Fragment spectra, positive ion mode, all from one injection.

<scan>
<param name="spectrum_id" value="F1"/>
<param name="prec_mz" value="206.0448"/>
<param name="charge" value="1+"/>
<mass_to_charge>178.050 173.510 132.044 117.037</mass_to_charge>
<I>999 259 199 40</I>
<label>"C9H8NO3+" "" "C8H6NO+" ""</label>
</scan>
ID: [M+H]+ of C10H7NO4; a weak lead is xanthurenic acid, O=C(O)c1cc(O)c2cccc(O)c2n1 or something close to it. tR 3.4 min.
Chance of each structure for C10H7NO4 [M+H]+: xanthurenic acid, O=C(O)c1cc(O)c2cccc(O)c2n1 0.30 | not listed 0.70

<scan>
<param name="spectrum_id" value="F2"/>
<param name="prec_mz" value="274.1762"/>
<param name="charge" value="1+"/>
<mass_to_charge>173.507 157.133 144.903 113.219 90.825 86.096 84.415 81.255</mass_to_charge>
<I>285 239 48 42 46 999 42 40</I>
<label>"" "C8H17N2O+" "" "" "" "C5H12N+" "" ""</label>
</scan>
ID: C12H24N3O4+; most likely C12H23N3O4 as [M+H]+. No structure assigned. tR 3.5 min.
Chance of each structure for C12H23N3O4 [M+H]+: Ala-Leu-Ala, CC(C)CC(NC(=O)C(C)N)C(=O)NC(C)C(=O)O 0.40 | Leu-Ala-Ala, CC(C)CC(N)C(=O)NC(C)C(=O)NC(C)C(=O)O 0.13 | Ala-Ile-Ala, CCC(C)C(NC(=O)C(C)N)C(=O)NC(C)C(=O)O 0.08 | Ile-Ala-Ala, CCC(C)C(N)C(=O)NC(C)C(=O)NC(C)C(=O)O 0.04 | not listed 0.35

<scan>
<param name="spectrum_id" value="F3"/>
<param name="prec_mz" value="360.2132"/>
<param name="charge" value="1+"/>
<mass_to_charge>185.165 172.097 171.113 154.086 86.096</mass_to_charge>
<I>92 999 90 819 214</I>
<label>"C10H21N2O+" "C8H14NO3+" "C8H15N2O2+" "C8H12NO2+" "C5H12N+"</label>
</scan>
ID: Ion formula probably C16H30N3O6+. tR 3.7 min.

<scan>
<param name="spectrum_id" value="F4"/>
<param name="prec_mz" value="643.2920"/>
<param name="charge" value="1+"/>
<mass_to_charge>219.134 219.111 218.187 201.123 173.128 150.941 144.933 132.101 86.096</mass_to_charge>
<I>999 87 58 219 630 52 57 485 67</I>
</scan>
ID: Low-mass fragments fit 173.128 C8H17N2O2+, 132.101 C6H14NO2+, 86.096 C5H12N+. No confident formula. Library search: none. tR 3.9 min.

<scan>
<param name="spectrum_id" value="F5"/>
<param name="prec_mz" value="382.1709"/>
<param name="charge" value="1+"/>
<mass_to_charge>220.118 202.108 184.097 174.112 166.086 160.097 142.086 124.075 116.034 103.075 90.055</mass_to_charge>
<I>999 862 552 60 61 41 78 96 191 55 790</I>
<label>"C9H18NO5+" "C9H16NO4+" "C9H14NO3+" "C8H16NO3+" "C9H12NO2+" "C7H14NO3+" "C7H12NO2+" "C7H10NO+" "C4H6NO3+" "C5H11O2+" "C3H8NO2+"</label>
</scan>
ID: [M+H]+ of C15H27NO10; a weak lead is CC(C)(COC1OC(CO)C(O)C(O)C1O)C(O)C(=O)NCCC(=O)O or something close to it. Likely class: Fatty Acyls. tR 3.6 min.
Chance of each structure for C15H27NO10 [M+H]+: CC(C)(COC1OC(CO)C(O)C(O)C1O)C(O)C(=O)NCCC(=O)O 0.23 | not listed 0.77

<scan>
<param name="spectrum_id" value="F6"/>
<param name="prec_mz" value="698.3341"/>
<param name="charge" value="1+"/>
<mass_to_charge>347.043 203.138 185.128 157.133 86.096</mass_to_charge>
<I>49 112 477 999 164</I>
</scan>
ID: Low-mass fragments fit 157.133 C8H17N2O+, 86.096 C5H12N+. Often a marker: 86.096 (leucine or isoleucine immonium); isomers are possible. No confident formula. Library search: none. tR 3.8 min.

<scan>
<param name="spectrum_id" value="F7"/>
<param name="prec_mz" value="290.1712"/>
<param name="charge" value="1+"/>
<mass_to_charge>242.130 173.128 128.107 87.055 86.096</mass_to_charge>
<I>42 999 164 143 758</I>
<label>"" "C8H17N2O2+" "C7H14NO+" "C3H7N2O+" "C5H12N+"</label>
</scan>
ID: C12H24N3O5+; most likely C12H23N3O5 as [M+H]+. No structure assigned. tR 3.7 min.
Chance of each structure for C12H23N3O5 [M+H]+: COC(=O)CNC(=O)C(CC(C)C)NC(=O)C(N)CO (in silico) 0.10 | Ser-Leu-Ala, CC(C)CC(NC(=O)C(N)CO)C(=O)NC(C)C(=O)O 0.10 | Leu-Ser-Ala, CC(C)CC(N)C(=O)NC(CO)C(=O)NC(C)C(=O)O 0.06 | Ser-Ile-Ala, CCC(C)C(NC(=O)C(N)CO)C(=O)NC(C)C(=O)O 0.04 | not listed 0.70

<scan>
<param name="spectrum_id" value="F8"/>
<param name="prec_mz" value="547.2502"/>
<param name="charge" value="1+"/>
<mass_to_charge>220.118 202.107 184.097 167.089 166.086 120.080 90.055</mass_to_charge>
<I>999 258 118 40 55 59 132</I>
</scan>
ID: Low-mass fragments fit 166.086 C9H12NO2+, 120.080 C8H10N+, 90.055 C3H8NO2+. No confident formula. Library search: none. tR 3.6 min.

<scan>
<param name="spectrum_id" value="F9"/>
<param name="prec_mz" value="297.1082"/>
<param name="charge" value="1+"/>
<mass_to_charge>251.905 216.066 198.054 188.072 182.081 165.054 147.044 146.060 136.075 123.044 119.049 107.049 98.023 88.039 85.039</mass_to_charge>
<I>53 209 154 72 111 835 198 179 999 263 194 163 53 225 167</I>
<label>"" "C12H10NO3+" "C12H8NO2+" "" "C9H12NO3+" "C9H9O3+" "C9H7O2+" "C9H8NO+" "C8H10NO+" "C7H7O2+" "C8H7O+" "C7H7O+" "C4H4NO2+" "C3H6NO2+" "C3H5N2O+"</label>
</scan>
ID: [M+H]+ of C13H16N2O6; probably Aspartyltyrosine, NC(CC(=O)O)C(=O)NC(Cc1ccc(O)cc1)C(=O)O or a near isomer. Likely class: Carboxylic acids and derivatives. tR 3.2 min.
Chance of each structure for C13H16N2O6 [M+H]+: Aspartyltyrosine, NC(CC(=O)O)C(=O)NC(Cc1ccc(O)cc1)C(=O)O 0.70 | NC(CC(=O)NC(Cc1ccc(O)cc1)C(=O)O)C(=O)O 0.03 | not listed 0.27

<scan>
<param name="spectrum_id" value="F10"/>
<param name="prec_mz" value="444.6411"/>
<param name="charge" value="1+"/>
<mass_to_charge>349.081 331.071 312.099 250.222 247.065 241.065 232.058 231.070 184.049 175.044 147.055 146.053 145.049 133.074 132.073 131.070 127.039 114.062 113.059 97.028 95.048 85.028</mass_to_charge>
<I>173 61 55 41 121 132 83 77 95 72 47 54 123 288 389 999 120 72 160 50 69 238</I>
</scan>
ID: Low-mass fragments fit 145.049 C6H9O4+, 131.070 C6H11O3+, 127.039 C6H7O3+, 113.059 C6H9O2+, 95.048 C6H7O+, 85.028 C4H5O2+. No confident formula. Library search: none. tR 3.8 min.

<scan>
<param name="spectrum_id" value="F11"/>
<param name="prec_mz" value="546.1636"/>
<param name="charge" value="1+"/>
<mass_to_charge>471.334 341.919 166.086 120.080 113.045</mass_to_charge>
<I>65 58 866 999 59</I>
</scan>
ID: Low-mass fragments fit 166.086 C9H12NO2+, 120.080 C8H10N+. Often a marker: 120.080 (phenylalanine immonium); isomers are possible. Candidate ion formulas, none certain: C23H32NO12S+ (72% of fragment height); C30H25N3NaO6+ (81% of fragment height). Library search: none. tR 3.6 min.

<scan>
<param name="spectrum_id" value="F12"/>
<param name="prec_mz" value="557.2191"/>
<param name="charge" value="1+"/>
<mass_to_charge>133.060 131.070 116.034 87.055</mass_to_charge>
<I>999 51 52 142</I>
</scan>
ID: Candidate ion formulas, none certain: C21H37N2O15+ (88% of fragment height). The first would be C21H36N2O15 as [M+H]+. If C21H37N2O15+: assigned ions: 133.060 C4H9N2O3+, 131.070 C6H11O3+, 116.034 C4H6NO3+, 87.055 C3H7N2O+. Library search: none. tR 3.7 min.

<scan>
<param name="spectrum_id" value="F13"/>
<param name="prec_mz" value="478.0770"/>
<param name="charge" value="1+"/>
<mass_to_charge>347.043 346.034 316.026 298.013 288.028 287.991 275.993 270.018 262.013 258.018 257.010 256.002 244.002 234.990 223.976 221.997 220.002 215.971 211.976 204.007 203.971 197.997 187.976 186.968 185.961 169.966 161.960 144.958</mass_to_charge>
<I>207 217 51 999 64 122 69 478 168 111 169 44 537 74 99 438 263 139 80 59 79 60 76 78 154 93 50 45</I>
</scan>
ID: Probably not a sample metabolite as such: iron adduct ion, FeC17H26O12+. tR 3.8 min.

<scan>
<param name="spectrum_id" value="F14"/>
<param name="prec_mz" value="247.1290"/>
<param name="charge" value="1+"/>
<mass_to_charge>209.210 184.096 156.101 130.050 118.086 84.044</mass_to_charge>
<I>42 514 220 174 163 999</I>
<label>"" "C9H14NO3+" "C8H14NO2+" "C5H8NO3+" "C5H12NO2+" "C4H6NO+"</label>
</scan>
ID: [M+H]+ of C10H18N2O5; best candidate, uncertain: gamma-glutamylvaline, CC(C)C(NC(=O)CCC(N)C(=O)O)C(=O)O. Likely class: Carboxylic acids and derivatives. tR 3.2 min.
Chance of each structure for C10H18N2O5 [M+H]+: gamma-glutamylvaline, CC(C)C(NC(=O)CCC(N)C(=O)O)C(=O)O 0.69 | 2-amino-5-[[(1S)-1-carboxybutyl]amino]-5-oxopentanoic acid, CCCC(NC(=O)CCC(N)C(=O)O)C(=O)O 0.08 | not listed 0.23

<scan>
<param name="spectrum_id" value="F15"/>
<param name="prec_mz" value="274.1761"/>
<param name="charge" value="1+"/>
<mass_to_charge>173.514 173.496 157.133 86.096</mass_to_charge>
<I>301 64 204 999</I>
<label>"" "" "C8H17N2O+" "C5H12N+"</label>
</scan>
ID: C12H24N3O4+; most likely C12H23N3O4 as [M+H]+. No structure assigned. tR 3.8 min.
Chance of each structure for C12H23N3O4 [M+H]+: Ala-Leu-Ala, CC(C)CC(NC(=O)C(C)N)C(=O)NC(C)C(=O)O 0.37 | Leu-Ala-Ala, CC(C)CC(N)C(=O)NC(C)C(=O)NC(C)C(=O)O 0.17 | Ala-Ile-Ala, CCC(C)C(NC(=O)C(C)N)C(=O)NC(C)C(=O)O 0.09 | Ile-Ala-Ala, CCC(C)C(N)C(=O)NC(C)C(=O)NC(C)C(=O)O 0.04 | not listed 0.33

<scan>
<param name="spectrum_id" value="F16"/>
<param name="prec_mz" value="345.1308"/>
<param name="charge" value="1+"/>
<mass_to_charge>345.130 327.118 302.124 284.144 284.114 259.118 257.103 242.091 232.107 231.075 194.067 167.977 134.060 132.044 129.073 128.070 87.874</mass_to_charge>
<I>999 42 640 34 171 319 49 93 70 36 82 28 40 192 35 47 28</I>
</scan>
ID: Probably not a sample metabolite as such: calcium adduct ion, CaC11H26N2O6Na+. tR 3.4 min.

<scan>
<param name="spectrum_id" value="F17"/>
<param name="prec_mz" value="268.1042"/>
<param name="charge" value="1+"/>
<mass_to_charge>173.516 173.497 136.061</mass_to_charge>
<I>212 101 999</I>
<label>"" "" "C5H6N5+"</label>
</scan>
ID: Composition C10H14N5O4+; not identified further. This scan alone may not settle the call. tR 3.5 min.
Chance of each structure for C10H13N5O4 [M+H]+: Adenosine, Nc1ncnc2c1ncn2C1OC(CO)C(O)C1O 0.22 | 2-(hydroxymethyl)-5-(2-imino-1H-purin-9-yl)oxolane-3,4-diol, N=c1nc2c(c[nH]1)ncn2C1OC(CO)C(O)C1O 0.05 | 2-(6-aminopurin-9-yl)oxane-3,4,5-triol, Nc1ncnc2c1ncn2C1OCC(O)C(O)C1O 0.04 | not listed 0.69

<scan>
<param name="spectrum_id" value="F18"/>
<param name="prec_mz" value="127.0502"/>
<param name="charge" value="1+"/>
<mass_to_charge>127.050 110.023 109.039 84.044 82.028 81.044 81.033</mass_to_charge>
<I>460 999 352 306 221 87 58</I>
<label>"precursor" "C5H4NO2+" "C5H5N2O+" "C4H6NO+" "C4H4NO+" "C4H5N2+" ""</label>
</scan>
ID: Likely Thymine, Cc1cnc(O)nc1O (C5H6N2O2, [M+H]+). Likely class: Diazines. tR 3.3 min.
Chance of each structure for C5H6N2O2 [M+H]+: Thymine, Cc1cnc(O)nc1O 0.75 | not listed 0.25

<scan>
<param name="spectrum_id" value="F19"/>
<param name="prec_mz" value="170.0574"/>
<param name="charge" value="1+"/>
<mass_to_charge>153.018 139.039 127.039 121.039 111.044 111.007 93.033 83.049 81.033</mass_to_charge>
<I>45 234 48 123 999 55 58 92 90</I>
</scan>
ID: Low-mass fragments fit 139.039 C7H7O3+, 111.044 C6H7O2+, 111.007 C5H3O3+, 93.033 C6H5O+, 81.033 C5H5O+. Candidate ion formulas, none certain: C4H13NO4P+ (54% of fragment height). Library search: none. tR 3.3 min.

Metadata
MS platform: Orbitrap Fusion
Study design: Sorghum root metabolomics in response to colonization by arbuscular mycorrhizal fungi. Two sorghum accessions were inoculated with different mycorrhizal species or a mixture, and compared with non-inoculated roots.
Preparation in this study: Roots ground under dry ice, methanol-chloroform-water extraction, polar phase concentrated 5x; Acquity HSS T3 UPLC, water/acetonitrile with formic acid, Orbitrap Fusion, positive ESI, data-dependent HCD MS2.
This injection: run type: pooled QC; method: HSS T3 reversed-phase LC, positive ESI, Orbitrap Fusion
Project: Sorghum Root Metabolomics
